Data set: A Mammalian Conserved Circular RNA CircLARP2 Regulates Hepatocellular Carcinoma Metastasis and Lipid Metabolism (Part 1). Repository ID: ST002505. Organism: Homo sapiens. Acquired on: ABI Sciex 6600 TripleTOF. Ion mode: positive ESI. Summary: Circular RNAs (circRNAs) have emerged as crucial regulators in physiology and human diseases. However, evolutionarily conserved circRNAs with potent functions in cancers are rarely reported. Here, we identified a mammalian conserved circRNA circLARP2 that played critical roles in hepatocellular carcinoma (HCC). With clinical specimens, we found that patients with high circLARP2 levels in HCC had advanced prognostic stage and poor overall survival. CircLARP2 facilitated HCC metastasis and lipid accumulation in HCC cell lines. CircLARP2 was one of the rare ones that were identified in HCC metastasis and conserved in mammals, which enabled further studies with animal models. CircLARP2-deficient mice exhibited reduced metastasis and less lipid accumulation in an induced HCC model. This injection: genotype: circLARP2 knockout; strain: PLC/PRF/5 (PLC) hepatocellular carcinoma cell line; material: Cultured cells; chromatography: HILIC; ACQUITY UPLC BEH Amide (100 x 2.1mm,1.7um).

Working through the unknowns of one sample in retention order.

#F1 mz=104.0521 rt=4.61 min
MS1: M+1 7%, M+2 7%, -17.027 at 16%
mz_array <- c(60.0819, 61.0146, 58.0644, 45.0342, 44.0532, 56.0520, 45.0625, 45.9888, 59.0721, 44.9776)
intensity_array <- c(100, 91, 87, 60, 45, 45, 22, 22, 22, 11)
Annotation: Best ion formula, uncertain: C4H10NS+. The call may need more than this one scan. Much of the strong signal is not assigned to this ion.

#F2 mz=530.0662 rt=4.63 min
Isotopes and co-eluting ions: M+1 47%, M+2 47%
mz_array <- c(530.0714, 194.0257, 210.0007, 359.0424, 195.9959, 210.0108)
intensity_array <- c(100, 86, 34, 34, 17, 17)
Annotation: No confident formula. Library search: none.

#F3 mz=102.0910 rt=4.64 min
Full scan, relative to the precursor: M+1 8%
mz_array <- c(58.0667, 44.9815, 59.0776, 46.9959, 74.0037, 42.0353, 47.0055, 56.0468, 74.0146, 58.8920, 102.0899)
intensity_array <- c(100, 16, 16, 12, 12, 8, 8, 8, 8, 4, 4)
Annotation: The ion is C5H12NO+. Another ion of the same compound would help confirm this. Much of the strong signal is not assigned to this ion.

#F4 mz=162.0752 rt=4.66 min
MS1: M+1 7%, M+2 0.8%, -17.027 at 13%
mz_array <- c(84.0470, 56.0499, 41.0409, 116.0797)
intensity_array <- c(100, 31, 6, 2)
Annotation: Best ion formula, uncertain: C6H12NO4+. Another ion of the same compound would help confirm this. Much of the strong signal is not assigned to this ion.

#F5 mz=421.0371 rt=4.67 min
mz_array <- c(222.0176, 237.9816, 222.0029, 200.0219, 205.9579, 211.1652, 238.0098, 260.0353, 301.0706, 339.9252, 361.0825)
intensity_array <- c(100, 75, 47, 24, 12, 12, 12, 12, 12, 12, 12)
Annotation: Formula candidates: C14H17N2O9S2+, score 0.20. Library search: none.

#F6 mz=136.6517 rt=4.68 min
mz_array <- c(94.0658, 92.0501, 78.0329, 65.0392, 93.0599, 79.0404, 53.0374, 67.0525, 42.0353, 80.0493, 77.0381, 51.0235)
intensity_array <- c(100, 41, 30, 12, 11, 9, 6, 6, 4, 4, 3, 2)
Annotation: No confident formula. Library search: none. The spectrum may be mixed.

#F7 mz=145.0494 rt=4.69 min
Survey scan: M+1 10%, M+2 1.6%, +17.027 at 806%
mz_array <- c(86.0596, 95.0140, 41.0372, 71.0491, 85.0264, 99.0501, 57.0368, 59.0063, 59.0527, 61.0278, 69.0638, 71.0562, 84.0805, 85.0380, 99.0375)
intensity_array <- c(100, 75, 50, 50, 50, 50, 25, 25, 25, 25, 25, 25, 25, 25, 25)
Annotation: Precursor loses C2H2O3 to 71.0491. By mass alone: 61.0278 C2H5O2+, 41.0372 C3H5+. No confident formula. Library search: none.

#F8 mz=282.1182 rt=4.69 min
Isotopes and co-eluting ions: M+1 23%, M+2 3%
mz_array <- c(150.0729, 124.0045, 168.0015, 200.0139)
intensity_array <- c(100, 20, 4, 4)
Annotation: The ion is C11H16N5O4+. A better scan would help confirm this. Much of the strong signal is not assigned to this ion.
